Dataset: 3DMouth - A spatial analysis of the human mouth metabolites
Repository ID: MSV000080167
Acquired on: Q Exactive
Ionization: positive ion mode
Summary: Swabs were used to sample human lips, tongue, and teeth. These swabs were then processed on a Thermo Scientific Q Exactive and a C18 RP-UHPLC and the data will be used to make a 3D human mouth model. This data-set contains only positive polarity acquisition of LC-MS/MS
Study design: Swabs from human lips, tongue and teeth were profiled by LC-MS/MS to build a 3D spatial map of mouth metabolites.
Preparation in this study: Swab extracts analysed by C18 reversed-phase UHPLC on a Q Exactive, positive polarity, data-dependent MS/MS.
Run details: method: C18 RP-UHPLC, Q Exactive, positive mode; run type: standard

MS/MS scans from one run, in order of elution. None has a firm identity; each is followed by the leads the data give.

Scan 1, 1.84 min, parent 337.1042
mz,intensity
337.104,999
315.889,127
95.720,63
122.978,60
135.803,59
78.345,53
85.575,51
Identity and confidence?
Ion formula probably C18H18NaO5+. Another ion of the same compound would help confirm this.

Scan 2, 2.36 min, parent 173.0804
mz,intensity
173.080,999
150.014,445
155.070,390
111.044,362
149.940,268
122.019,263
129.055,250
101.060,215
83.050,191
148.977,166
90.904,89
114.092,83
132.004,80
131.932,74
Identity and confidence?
Ion formula C8H13O4+; adduct and structure open. May be an in-source fragment.

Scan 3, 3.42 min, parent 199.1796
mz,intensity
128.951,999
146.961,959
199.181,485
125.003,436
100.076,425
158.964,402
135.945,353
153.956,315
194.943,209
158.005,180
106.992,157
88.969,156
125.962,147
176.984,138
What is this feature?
Ion formula probably C11H23N2O+. The call may need more than this one scan. Much of the strong signal is not assigned to this ion.

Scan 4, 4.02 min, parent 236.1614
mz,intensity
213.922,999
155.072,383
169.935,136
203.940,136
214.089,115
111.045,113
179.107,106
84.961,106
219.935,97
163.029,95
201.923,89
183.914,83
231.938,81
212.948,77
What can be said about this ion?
Formula: undetermined. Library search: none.

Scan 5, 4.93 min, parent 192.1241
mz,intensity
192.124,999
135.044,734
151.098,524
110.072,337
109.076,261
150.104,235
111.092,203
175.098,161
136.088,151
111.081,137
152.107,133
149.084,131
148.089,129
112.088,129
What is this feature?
Ion formula probably C9H14N5+. The call may need more than this one scan.
Peaks:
  192.124 = precursor
  175.098 = C9H11N4+ loss of NH3
  152.107 = C7H12N4+•
  151.098 = C7H11N4+ loss of C2H3N
  136.088 = C7H10N3+ loss of C2H4N2
  111.092 = C6H11N2+ loss of C3H3N3
  110.072 = C5H8N3+ loss of C4H6N2
  109.076 = C6H9N2+ loss of C3H5N3

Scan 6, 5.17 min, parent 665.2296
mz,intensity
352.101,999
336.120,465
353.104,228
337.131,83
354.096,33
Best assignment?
Tentative formulas, best first: C28H41O18+ (score 0.68, explains 79%). The first would be C28H40O18 as [M+H]+. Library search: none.

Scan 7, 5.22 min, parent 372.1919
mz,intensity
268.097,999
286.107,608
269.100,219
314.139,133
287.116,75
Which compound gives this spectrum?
Tentative formulas, best first: C20H26N3O4+ (score 0.80, explains 77%). The first would be C20H25N3O4 as [M+H]+. Assuming C20H26N3O4+: assigned ions: 314.139 C18H20NO4+, 286.107 C16H16NO4+, 268.097 C16H14NO3+. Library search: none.

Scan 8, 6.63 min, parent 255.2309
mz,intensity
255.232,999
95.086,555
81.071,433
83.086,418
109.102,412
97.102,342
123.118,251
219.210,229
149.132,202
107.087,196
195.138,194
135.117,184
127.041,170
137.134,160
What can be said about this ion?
Precursor loses 2 H2O to 219.210. Tentative formulas, best first: C16H31O2+ (score 0.72, explains 45%). Assuming C16H31O2+: fragment formulas: 219.210 C16H27+, 135.117 C10H15+, 109.102 C8H13+, 97.102 C7H13+, 95.086 C7H11+, 83.086 C6H11+, 81.071 C6H9+. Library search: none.

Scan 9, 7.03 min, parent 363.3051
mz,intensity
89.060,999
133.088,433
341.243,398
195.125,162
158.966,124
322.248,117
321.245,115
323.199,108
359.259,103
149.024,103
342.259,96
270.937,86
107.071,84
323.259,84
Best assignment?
Small ions: 107.071 C4H11O3+, 89.060 C4H9O2+. Formula: undetermined. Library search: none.

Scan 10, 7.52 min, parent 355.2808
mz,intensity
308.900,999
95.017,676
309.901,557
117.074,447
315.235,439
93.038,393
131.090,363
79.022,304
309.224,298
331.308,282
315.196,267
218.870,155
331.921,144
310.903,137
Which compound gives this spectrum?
Formula: undetermined. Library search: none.

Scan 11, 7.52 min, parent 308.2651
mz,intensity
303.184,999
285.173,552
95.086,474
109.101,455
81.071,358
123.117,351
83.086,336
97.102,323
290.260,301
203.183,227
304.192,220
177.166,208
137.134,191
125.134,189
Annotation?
Small ions: 97.102 C7H13+, 95.086 C7H11+, 83.086 C6H11+, 81.071 C6H9+. Formula: undetermined. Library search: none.

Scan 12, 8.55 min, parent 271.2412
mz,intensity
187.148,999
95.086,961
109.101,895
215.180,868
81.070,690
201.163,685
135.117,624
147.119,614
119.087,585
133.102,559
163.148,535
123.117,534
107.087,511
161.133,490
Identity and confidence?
Precursor loses C4H8 to 215.180. Tentative formulas, best first: C20H31+ (score 0.55, explains 65%). Assuming C20H31+: main product ions: 215.180 C16H23+, 201.163 C15H21+, 187.148 C14H19+, 163.148 C12H19+, 161.133 C12H17+, 135.117 C10H15+, 133.102 C10H13+, 123.117 C9H15+, 109.101 C8H13+, 95.086 C7H11+, 81.070 C6H9+. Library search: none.

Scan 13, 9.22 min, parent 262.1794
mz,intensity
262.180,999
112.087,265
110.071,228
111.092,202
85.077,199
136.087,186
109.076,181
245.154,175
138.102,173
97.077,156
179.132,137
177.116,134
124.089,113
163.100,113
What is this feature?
Ion formula probably C16H24NO2+.

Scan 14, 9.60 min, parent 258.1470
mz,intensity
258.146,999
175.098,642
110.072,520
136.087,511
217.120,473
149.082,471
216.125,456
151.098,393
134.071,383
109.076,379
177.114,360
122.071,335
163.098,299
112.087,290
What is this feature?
Small ions: 136.087 C7H10N3+, 122.071 C6H8N3+, 112.087 C5H10N3+, 110.072 C5H8N3+, 109.076 C6H9N2+. Tentative formulas, best first: C12H16N7+ (score 0.29, explains 75%). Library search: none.

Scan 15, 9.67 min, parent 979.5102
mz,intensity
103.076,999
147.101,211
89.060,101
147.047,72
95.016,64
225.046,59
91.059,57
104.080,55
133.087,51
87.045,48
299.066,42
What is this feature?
Small ions: 133.087 C6H13O3+, 103.076 C5H11O2+, 89.060 C4H9O2+. Formula: undetermined. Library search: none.

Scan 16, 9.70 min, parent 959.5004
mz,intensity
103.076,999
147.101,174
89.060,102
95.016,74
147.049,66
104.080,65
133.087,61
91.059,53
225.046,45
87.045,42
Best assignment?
Small ions: 103.076 C5H11O2+, 89.060 C4H9O2+. Formula: undetermined. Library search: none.

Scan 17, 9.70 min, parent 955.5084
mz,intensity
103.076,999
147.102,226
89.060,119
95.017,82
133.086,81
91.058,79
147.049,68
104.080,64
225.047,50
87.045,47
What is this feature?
Small ions: 103.076 C5H11O2+, 89.060 C4H9O2+. Formula: undetermined. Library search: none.

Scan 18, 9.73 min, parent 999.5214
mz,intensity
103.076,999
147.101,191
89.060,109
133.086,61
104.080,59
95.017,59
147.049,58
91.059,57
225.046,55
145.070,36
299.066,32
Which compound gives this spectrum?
Small ions: 103.076 C5H11O2+, 89.060 C4H9O2+. Formula: undetermined. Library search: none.

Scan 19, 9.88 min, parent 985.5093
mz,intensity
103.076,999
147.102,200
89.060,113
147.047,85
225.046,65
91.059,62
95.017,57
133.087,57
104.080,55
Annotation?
Small ions: 133.087 C6H13O3+, 89.060 C4H9O2+. Formula: undetermined. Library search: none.

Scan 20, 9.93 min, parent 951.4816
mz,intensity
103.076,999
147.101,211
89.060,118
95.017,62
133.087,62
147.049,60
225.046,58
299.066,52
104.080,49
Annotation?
Small ions: 133.087 C6H13O3+, 89.060 C4H9O2+. Formula: undetermined. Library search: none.

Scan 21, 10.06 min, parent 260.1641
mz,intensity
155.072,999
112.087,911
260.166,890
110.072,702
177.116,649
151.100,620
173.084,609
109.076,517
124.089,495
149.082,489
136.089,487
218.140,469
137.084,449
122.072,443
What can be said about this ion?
Small ions: 112.087 C5H10N3+, 110.072 C5H8N3+, 109.076 C6H9N2+. Formula: undetermined. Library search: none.

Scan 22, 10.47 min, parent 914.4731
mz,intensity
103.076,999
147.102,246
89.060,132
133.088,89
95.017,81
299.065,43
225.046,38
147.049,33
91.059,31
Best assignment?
Small ions: 103.076 C5H11O2+, 89.060 C4H9O2+. Formula: undetermined. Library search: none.

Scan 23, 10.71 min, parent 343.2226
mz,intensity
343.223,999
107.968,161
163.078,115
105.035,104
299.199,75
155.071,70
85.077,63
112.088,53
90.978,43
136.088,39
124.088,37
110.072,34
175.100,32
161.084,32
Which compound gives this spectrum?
Small ions: 155.071 C8H11O3+, 85.077 C4H9N2+. Formula: undetermined. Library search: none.

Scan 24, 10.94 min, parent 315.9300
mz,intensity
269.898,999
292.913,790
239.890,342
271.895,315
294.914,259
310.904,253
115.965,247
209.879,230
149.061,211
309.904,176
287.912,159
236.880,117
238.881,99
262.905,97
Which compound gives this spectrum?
Reads as inorganic or metal-containing ion.
